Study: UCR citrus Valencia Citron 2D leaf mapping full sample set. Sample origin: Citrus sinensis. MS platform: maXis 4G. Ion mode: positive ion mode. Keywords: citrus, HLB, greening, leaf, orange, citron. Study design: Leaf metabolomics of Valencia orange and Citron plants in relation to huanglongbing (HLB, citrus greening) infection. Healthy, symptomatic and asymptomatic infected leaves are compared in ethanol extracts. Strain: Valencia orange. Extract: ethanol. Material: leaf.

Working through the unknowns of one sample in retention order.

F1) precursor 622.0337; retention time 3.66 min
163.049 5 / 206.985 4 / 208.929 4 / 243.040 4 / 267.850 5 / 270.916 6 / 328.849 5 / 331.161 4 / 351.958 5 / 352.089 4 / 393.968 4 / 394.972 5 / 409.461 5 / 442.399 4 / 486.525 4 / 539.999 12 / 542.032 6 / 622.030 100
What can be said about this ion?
Formula: undetermined. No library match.

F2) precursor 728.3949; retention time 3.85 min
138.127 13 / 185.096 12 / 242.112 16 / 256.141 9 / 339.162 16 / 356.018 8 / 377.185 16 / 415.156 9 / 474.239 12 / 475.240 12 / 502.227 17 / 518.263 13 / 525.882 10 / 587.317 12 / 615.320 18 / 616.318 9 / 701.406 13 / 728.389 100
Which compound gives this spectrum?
Ion formula probably C36H54N7O9+. This scan alone may not settle the call. Estimated probability 0.75.
Peaks:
- m/z 138.127 C9H16N+
- m/z 185.096 C13H13O+
- m/z 256.141 C10H18N5O3+
- m/z 377.185 C23H25N2O3+
- m/z 415.156 C15H23N6O8+
- m/z 615.320 C35H43N4O6+
- m/z 728.389 precursor
Possible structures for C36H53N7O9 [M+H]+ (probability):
- CC(C)CC1NC(=O)C(Cc2ccc(O)cc2)NC(=O)CNC(=O)C(CO)NC(=O)C2CCCN2C(=O)C2CCCN2C(=O)C(CC(C)C)NC1=O, p=10%
- none of these, p=90%

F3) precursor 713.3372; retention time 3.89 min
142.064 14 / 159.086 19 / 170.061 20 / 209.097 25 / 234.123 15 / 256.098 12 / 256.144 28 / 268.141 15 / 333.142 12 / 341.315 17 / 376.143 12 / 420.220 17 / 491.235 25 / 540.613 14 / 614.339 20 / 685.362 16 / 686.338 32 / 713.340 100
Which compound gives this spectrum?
Ion formula probably C37H45N8O7+. This scan alone may not settle the call. Estimated probability 0.73.
Peaks:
- m/z 142.064 C10H8N+
- m/z 159.086 C5H11N4O2+
- m/z 170.061 C11H8NO+
- m/z 209.097 C15H13O+
- m/z 234.123 C12H16N3O2+
- m/z 256.144 C15H18N3O+
- m/z 376.143 C25H18N3O+
- m/z 614.339 C34H44N7O4+
- m/z 713.340 precursor

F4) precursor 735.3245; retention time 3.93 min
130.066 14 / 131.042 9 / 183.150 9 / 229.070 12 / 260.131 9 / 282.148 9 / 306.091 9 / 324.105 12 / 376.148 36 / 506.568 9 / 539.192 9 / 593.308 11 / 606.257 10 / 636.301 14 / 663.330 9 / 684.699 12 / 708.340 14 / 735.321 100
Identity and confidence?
Ion formula probably C37H44N8NaO7+. Another ion of the same compound would help confirm this. Estimated probability 0.68.
Peaks:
- m/z 130.066 C9H8N+
- m/z 131.042 C2H8N2NaO3+
- m/z 183.150 C10H19N2O+
- m/z 282.148 C18H20NO2+
- m/z 663.330 C36H44N6NaO5+
- m/z 735.321 precursor

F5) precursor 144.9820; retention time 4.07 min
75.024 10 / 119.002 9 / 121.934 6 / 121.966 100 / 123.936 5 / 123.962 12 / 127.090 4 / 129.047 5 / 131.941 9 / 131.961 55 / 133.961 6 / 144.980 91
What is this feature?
Reads as inorganic or metal-containing ion. Estimated probability 0.80.

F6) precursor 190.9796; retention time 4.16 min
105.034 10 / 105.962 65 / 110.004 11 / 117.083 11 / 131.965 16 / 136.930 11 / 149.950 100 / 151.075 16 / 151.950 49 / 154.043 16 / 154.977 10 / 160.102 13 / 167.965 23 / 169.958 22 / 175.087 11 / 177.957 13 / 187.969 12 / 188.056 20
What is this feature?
Reads as inorganic or metal-containing ion. This scan alone may not settle the call. Estimated probability 0.77.

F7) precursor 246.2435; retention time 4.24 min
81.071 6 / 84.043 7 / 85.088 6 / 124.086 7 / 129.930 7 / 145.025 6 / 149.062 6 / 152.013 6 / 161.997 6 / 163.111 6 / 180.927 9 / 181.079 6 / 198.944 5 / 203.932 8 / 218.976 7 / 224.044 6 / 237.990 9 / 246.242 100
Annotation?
Ion formula probably C14H32NO2+. This scan alone may not settle the call.

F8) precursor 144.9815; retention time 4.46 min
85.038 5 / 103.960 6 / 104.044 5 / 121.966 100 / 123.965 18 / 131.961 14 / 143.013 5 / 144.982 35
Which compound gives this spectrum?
Reads as inorganic or metal-containing ion. Estimated probability 0.80.

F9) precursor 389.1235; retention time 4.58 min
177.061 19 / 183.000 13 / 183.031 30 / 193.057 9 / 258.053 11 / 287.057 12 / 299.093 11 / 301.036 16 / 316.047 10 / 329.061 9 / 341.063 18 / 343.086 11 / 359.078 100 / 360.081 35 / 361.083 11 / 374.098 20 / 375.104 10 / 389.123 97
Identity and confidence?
Likely formula C20H20O8 ([M+H]+, ion C20H21O8+).

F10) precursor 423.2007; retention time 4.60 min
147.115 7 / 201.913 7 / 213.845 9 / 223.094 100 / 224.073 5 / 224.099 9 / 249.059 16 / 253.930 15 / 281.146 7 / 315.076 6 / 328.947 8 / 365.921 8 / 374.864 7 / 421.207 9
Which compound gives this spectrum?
Ion formula probably C20H32NaO8+. This scan alone may not settle the call. Estimated probability 0.69.

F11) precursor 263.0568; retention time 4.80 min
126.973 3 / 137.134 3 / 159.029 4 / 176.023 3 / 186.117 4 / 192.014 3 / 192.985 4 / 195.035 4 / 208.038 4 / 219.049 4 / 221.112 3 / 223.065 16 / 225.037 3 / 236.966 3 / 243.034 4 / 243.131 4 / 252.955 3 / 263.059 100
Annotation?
Reads as siloxane background ion. This scan alone may not settle the call. Estimated probability 0.93.

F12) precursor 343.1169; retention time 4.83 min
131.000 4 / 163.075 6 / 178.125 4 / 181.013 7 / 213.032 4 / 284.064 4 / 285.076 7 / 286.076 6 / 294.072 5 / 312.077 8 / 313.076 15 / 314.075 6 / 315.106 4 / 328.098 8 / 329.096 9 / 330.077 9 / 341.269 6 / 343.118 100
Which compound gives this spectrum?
Likely formula C19H18O6 ([M+H]+, ion C19H19O6+).

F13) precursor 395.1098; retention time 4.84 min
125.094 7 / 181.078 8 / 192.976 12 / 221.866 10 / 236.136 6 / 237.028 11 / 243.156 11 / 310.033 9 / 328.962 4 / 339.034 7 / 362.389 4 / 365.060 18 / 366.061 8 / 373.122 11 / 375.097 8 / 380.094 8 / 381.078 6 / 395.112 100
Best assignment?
The ion is C20H20NaO7+. This scan alone may not settle the call.

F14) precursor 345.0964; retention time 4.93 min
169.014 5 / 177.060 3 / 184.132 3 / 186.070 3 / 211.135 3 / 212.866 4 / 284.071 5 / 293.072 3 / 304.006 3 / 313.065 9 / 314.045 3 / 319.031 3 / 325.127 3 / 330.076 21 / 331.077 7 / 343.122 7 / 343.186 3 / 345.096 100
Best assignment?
Ion formula probably C18H17O7+.

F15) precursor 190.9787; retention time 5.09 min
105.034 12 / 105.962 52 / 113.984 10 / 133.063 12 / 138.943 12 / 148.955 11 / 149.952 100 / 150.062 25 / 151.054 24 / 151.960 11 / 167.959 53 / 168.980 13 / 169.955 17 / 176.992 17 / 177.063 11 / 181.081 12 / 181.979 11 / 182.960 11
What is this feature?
Reads as inorganic or metal-containing ion. This scan alone may not settle the call. Estimated probability 0.78.

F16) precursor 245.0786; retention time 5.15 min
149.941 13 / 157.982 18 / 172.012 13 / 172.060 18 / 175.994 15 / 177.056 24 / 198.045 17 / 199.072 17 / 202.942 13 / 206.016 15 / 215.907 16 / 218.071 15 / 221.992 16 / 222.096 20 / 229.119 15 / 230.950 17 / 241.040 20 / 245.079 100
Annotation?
Ion formula probably C12H14NaO4+. This scan alone may not settle the call. Much of the strong signal is not assigned to this ion.

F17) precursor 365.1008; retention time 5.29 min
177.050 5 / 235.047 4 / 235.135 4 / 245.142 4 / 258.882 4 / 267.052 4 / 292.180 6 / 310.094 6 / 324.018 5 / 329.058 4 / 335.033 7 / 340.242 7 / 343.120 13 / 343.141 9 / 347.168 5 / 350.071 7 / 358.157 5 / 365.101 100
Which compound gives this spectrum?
The ion is C19H18NaO6+. This scan alone may not settle the call.

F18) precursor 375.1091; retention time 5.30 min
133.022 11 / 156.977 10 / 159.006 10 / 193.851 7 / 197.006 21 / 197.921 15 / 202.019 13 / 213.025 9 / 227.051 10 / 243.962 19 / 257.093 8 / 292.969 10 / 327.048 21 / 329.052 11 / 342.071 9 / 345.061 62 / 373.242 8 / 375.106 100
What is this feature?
[M+H]+ of C19H18O8; a weak lead is skullcapflavone II, COc1cccc(O)c1-c1cc(=O)c2c(O)c(OC)c(OC)c(OC)c2o1 or something close to it. Estimated probability 0.57.
Peaks:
- m/z 197.006 C8H5O6+
- m/z 327.048 C17H11O7+
- m/z 345.061 C17H13O8+
- m/z 375.106 precursor
Possible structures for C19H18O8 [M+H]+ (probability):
- skullcapflavone II, COc1cccc(O)c1-c1cc(=O)c2c(O)c(OC)c(OC)c(OC)c2o1, p=9%
- 8-Methoxycirsilineol, COc1cc(-c2cc(=O)c3c(O)c(OC)c(OC)c(OC)c3o2)ccc1O, p=3%
- none of these, p=88%

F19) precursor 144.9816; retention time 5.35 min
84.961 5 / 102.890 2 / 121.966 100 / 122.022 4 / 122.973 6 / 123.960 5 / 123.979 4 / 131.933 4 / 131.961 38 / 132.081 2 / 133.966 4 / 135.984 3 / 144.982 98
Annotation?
Reads as inorganic or metal-containing ion. Estimated probability 0.80.

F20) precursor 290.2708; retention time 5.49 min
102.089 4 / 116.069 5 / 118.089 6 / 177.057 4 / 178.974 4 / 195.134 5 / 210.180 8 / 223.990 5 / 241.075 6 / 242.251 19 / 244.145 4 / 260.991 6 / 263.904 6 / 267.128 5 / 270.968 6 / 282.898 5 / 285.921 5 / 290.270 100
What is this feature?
Ion formula probably C16H36NO3+. This scan alone may not settle the call.

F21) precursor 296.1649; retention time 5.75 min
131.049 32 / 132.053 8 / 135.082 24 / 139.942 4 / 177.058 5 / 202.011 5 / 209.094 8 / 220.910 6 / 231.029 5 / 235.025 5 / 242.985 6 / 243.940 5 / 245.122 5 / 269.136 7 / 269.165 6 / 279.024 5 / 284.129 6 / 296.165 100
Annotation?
Likely formula C19H21NO2 ([M+H]+, ion C19H22NO2+).

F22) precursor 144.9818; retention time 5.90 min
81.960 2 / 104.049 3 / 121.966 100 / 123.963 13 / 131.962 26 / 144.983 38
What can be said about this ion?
Reads as inorganic or metal-containing ion. Estimated probability 0.80.

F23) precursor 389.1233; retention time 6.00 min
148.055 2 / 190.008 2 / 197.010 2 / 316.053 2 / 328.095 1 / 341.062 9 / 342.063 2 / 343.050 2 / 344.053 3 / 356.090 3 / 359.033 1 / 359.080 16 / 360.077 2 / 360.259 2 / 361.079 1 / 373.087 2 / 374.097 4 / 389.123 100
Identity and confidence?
The ion is C20H21O8+. This scan alone may not settle the call.

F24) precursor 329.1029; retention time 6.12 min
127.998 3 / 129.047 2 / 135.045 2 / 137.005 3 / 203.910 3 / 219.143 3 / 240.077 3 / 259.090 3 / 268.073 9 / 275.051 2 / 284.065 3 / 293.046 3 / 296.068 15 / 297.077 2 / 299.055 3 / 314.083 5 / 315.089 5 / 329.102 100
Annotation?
Likely formula C18H16O6 ([M+H]+, ion C18H17O6+).

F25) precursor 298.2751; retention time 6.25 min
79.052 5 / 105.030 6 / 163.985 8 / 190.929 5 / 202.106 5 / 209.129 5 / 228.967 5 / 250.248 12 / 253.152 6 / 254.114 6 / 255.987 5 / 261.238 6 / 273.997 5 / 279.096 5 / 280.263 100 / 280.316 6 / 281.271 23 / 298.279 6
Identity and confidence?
Likely formula C18H35NO2 ([M+H]+, ion C18H36NO2+). Estimated probability 0.77.
Peaks:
- m/z 280.263 C18H34NO+
